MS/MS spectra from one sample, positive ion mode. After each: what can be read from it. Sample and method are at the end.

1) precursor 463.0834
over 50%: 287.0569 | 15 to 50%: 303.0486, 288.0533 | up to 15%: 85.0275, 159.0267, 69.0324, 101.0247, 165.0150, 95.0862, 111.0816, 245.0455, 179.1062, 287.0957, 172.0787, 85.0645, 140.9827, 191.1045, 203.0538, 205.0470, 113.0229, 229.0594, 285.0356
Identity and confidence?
Composition C21H19O12+; not identified further. A better scan would help confirm this. Eluted at 152 s.

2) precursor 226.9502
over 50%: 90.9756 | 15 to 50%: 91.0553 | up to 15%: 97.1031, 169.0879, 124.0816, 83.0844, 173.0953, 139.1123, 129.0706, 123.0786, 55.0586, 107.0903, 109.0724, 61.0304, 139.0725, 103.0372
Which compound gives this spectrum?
Unassigned. Eluted at 987 s.

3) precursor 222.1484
over 50%: 91.0547 [C7H7+] | 15 to 50%: 164.1057 [C10H14NO+ loss of C3H6O] | up to 15%: 149.0231, 59.0491 [C3H7O+], 89.0608, 92.0703 [C3H10NO2+], 55.0162, 65.0397 [C5H5+], 95.0510, 106.0708, 87.0424, 147.0301, 73.0270, 73.0477, 108.0534, 130.0285, 222.1505 [precursor], 45.0320, 123.0835, 121.0756
Best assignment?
Best ion formula, uncertain: C13H20NO2+. Eluted at 1595 s.

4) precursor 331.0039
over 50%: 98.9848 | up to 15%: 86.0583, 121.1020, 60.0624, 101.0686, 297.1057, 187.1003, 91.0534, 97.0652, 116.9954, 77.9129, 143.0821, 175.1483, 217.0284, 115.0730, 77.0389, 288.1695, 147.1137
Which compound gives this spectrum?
By mass alone: 121.1020 C9H13+, 97.0652 C6H9O+, 77.0389 C6H5+. Eluted at 1417 s.

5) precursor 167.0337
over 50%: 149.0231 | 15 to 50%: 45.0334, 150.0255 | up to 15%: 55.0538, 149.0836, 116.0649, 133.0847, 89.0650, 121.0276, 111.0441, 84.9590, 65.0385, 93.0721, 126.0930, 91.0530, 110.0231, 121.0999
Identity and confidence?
C8H7O4+; most likely C8H6O4 as [M+H]+. No structure assigned. Eluted at 850 s.

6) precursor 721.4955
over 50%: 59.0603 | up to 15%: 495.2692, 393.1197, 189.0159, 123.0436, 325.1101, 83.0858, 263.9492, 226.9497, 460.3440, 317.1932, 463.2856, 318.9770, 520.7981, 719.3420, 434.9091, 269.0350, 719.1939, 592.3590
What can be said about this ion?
By mass alone: 83.0858 C6H11+, 59.0603 C2H7N2+. Eluted at 1406 s.

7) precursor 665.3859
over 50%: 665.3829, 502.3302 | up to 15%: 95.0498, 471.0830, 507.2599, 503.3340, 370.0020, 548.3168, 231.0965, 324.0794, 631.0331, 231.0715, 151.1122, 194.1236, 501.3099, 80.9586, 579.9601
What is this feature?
By mass alone: 151.1122 C10H15O+, 95.0498 C6H7O+. Eluted at 173 s.

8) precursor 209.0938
over 50%: 72.0436 [C3H6NO+] | 15 to 50%: 120.0494, 191.0852 [C7H15N2O2S+ loss of H2O], 55.0553 [C4H7+], 72.0694, 96.9944 [CH5O3S+] | up to 15%: 86.0584, 68.0485 [C4H6N+], 145.0761, 133.1000, 192.0699 [C7H14NO3S+ loss of NH3], 94.0409 [C6H6O+•], 173.0770, 81.0344 [C5H5O+], 165.0718, 102.0366 [C4H8NS+], 78.9832, 97.8745, 72.9081, 138.0581 [C4H12NO2S+ loss of C3H5NO], 96.9450, 96.9620
Annotation?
Best ion formula, uncertain: C7H17N2O3S+. This spectrum alone may not be enough to confirm it. Eluted at 428 s.

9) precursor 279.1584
over 50%: 149.0227 [C8H5O3+] | 15 to 50%: 57.0699 [C4H9+], 150.0253, 69.0709 [C5H9+] | up to 15%: 149.0437, 123.1153, 151.0259, 122.0348, 123.0812 [C8H11O+], 121.0386, 77.0391 [C6H5+], 86.1061, 119.9951, 148.1176, 130.0640, 171.0323, 262.2234, 154.0751, 100.1113
Which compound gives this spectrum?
[M+H]+ of C16H22O4; a weak lead is Dibutyl phthalate, CCCCOC(=O)c1ccccc1C(=O)OCCCC or something close to it. Likely class: Benzene and substituted derivatives. Eluted at 788 s.
Chance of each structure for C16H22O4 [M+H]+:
Dibutyl phthalate, CCCCOC(=O)c1ccccc1C(=O)OCCCC 0.19
Diisobutyl phthalate, CC(C)COC(=O)c1ccccc1C(=O)OCC(C)C 0.04
something else 0.77

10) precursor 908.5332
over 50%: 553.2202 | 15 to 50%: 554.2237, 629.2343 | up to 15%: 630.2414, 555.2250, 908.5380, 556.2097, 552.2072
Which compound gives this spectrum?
Best ion formula, uncertain: C55H72N4NaO6+. What was isolated is the M+1 isotope of that ion. Eluted at 1077 s.

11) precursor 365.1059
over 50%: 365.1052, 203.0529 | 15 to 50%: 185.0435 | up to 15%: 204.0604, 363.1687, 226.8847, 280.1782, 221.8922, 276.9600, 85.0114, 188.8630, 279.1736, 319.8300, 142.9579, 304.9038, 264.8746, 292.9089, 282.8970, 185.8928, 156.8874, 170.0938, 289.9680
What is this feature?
Best ion formula, uncertain: C12H22NaO11+. Eluted at 101 s.

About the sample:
Species: Nepenthes x ventrata
Mass spectrometer: Bruker Daltonics maXis series
Study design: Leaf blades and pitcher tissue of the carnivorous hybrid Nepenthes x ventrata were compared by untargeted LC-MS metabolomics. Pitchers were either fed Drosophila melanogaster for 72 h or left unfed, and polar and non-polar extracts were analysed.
Material: leaf blade
Time: 72 h
Extract: non-polar (MTBE)
Treatment: fed Drosophila melanogaster
Method: diluted 1:10 injection, positive mode
Study: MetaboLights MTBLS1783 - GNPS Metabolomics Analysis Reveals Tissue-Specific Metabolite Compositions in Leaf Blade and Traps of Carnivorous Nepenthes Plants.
Tags: GNPS Metabolomics MetaboLights
